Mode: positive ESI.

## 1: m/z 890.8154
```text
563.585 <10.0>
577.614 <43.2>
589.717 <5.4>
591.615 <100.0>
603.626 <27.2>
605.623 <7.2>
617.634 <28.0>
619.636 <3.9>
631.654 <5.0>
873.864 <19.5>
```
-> Tentative composition C56H108NO6+. A better scan would help confirm this. tR 4339 s.

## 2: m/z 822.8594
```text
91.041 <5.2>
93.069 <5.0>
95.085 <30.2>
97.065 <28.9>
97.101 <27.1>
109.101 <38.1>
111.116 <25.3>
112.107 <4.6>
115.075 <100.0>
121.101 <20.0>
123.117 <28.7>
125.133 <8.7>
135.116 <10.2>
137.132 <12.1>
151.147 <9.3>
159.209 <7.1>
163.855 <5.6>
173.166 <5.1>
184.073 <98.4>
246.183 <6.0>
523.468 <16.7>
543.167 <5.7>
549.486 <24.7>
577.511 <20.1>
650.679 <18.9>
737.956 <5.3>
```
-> Low-mass fragments fit 123.117 C9H15+, 111.116 C8H15+, 109.101 C8H13+, 97.101 C7H13+, 95.085 C7H11+. No confident formula. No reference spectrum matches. tR 4336 s.

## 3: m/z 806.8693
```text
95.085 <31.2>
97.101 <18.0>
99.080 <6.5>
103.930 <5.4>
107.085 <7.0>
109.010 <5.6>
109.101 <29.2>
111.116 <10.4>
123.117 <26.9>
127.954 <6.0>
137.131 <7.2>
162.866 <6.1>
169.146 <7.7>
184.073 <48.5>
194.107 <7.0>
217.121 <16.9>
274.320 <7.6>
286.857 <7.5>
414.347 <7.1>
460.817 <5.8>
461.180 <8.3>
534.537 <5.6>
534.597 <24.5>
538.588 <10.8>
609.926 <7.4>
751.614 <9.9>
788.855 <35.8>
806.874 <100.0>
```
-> Low-mass fragments fit 123.117 C9H15+, 111.116 C8H15+, 109.101 C8H13+, 97.101 C7H13+, 95.085 C7H11+. No confident formula. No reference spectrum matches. tR 4351 s.

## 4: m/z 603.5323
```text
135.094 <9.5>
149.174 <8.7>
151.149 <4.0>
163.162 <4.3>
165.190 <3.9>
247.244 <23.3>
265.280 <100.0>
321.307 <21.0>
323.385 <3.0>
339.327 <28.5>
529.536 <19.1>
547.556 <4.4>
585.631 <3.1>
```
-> Tentative composition C39H71O4+. A better scan would help confirm this. tR 4326 s.

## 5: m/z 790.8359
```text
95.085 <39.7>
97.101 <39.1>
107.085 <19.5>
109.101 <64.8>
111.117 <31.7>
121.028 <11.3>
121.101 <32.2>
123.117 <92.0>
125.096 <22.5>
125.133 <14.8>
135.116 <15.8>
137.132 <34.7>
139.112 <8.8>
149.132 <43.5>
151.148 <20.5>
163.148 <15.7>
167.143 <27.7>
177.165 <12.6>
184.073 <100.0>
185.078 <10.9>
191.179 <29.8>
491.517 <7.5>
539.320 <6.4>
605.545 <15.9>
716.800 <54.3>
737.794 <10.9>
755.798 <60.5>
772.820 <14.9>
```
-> Losses from the precursor: H2O + NH3 to 755.798. Low-mass fragments fit 149.132 C11H17+, 123.117 C9H15+, 109.101 C8H13+, 97.101 C7H13+, 95.085 C7H11+. No confident formula. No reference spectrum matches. tR 4340 s.

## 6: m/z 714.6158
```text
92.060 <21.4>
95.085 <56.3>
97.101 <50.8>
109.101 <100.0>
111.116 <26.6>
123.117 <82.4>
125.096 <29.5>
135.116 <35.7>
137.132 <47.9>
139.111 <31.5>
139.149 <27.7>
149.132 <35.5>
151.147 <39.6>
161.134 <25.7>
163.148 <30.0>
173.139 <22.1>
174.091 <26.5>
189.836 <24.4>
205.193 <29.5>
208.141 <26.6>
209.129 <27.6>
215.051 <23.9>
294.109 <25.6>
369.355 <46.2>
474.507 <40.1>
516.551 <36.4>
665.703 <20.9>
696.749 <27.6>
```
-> Fragment formulas: 123.117 C9H15+, 109.101 C8H13+, 97.101 C7H13+, 95.085 C7H11+. Tentative composition C49H80NO2+. Confidence 0.57. tR 4345 s.

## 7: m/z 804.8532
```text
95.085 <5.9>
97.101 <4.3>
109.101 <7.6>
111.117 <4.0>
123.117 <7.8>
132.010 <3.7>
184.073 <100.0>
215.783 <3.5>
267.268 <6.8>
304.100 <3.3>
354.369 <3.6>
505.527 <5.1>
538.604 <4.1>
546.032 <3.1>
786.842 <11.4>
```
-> Losses from the precursor: H2O to 786.842. Low-mass fragments fit 123.117 C9H15+, 109.101 C8H13+, 95.085 C7H11+. No confident formula. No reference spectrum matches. tR 4349 s.

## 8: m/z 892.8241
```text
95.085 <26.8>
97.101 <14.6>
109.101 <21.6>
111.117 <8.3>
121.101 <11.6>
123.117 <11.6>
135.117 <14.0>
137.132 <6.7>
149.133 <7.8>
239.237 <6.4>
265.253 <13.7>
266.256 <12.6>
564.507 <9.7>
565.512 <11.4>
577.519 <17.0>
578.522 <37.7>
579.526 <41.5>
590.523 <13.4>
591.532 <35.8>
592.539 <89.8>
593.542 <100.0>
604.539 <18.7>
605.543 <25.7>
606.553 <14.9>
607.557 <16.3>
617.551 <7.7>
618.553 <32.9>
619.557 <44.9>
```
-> The ion is C56H108NO6+. The selected precursor is its M+2 isotope peak. tR 4346 s.

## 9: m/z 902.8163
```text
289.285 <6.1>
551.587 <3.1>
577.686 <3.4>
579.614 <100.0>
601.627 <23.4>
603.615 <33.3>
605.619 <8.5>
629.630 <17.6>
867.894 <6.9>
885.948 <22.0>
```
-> Tentative composition C57H108NO6+. A better scan would help confirm this. tR 4354 s.

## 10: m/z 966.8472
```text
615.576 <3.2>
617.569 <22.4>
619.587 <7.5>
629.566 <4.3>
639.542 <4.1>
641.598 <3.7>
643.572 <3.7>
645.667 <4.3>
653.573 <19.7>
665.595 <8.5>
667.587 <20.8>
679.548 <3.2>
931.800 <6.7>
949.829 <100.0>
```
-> Tentative composition C62H112NO6+. tR 4336 s.

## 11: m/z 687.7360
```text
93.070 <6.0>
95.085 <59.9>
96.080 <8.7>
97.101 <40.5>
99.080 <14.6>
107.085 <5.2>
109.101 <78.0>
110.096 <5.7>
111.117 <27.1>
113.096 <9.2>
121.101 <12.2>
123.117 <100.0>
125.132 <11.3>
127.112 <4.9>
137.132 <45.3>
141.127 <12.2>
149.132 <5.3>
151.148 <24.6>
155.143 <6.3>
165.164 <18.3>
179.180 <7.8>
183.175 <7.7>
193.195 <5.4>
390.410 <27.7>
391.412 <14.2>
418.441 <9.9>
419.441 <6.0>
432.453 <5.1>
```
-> Low-mass fragments fit 137.132 C10H17+, 123.117 C9H15+, 109.101 C8H13+, 97.101 C7H13+, 95.085 C7H11+. Tentative formulas, best first: C48H95O+ 0.58. Top candidate: [M+H]+ of C48H94O. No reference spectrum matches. tR 4360 s.

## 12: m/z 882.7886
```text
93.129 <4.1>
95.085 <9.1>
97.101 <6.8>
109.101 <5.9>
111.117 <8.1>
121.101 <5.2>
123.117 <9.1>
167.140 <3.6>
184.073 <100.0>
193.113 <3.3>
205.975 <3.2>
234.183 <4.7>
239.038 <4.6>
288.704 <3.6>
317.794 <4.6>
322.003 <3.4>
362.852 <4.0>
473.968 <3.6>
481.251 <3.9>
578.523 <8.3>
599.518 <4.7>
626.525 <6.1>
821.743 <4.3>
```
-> Low-mass fragments fit 123.117 C9H15+, 111.117 C8H15+, 109.101 C8H13+, 97.101 C7H13+, 95.085 C7H11+. No confident formula. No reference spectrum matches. tR 4342 s.

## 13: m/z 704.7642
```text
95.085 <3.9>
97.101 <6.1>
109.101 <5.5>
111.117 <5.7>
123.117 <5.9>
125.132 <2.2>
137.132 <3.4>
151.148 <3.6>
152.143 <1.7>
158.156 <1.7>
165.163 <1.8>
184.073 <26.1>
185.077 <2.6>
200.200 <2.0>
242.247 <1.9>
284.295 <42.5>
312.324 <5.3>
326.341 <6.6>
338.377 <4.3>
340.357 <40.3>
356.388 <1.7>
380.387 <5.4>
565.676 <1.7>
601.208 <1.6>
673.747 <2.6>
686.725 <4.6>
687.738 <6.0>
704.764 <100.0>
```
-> Losses from the precursor: NH3 to 687.738. Low-mass fragments fit 123.117 C9H15+, 111.117 C8H15+, 109.101 C8H13+, 97.101 C7H13+, 95.085 C7H11+. No confident formula. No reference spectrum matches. tR 4359 s.

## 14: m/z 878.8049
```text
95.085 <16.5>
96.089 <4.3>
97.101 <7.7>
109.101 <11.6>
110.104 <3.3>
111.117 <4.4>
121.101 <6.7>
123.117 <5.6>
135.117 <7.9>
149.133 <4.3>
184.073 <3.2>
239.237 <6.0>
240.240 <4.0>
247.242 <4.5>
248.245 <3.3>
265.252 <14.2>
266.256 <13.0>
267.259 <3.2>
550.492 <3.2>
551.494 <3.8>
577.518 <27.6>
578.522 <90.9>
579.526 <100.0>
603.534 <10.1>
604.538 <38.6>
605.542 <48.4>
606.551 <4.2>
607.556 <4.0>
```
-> Low-mass fragments fit 135.117 C10H15+, 121.101 C9H13+, 109.101 C8H13+, 97.101 C7H13+, 95.085 C7H11+. No confident formula. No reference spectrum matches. tR 4320 s.

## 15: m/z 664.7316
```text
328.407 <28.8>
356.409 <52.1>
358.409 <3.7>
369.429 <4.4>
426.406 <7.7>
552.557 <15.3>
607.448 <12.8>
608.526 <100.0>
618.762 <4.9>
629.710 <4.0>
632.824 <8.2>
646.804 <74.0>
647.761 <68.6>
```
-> Likely inorganic or metal-containing ion. Confidence 0.65. tR 4350 s.

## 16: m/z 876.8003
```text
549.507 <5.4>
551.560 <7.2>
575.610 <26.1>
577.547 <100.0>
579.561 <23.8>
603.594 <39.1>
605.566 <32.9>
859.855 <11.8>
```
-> Tentative composition C55H106NO6+. tR 4344 s.

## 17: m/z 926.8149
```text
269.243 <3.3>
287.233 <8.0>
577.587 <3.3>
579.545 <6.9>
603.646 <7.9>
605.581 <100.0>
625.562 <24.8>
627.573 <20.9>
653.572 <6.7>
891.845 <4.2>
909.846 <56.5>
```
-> Tentative composition C59H108NO6+. A better scan would help confirm this. tR 4325 s.

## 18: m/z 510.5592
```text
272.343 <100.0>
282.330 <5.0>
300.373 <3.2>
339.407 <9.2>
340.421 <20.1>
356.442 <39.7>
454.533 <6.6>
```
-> The ion is C34H72NO+. A better scan would help confirm this. Some main peaks are unassigned, so the spectrum may be mixed. tR 4332 s.

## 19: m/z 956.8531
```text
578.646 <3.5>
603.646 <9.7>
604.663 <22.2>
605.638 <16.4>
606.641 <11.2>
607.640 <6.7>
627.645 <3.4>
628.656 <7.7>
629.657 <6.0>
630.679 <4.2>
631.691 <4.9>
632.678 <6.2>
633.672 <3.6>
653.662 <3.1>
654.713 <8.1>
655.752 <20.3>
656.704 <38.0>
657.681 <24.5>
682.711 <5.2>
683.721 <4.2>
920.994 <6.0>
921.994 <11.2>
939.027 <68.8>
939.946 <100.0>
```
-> Tentative composition C61H112NO6+. The selected precursor is its M+2 isotope peak. tR 4345 s.

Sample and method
Organism: Homo sapiens
Instrument: LTQ Orbitrap Velos
Study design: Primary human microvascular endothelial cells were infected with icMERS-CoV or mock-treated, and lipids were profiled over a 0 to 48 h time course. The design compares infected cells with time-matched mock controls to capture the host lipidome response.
Treatment: icMERS-CoV infection
Extract: MPLEx chloroform phase (lipids)
Time: 24 h
Method: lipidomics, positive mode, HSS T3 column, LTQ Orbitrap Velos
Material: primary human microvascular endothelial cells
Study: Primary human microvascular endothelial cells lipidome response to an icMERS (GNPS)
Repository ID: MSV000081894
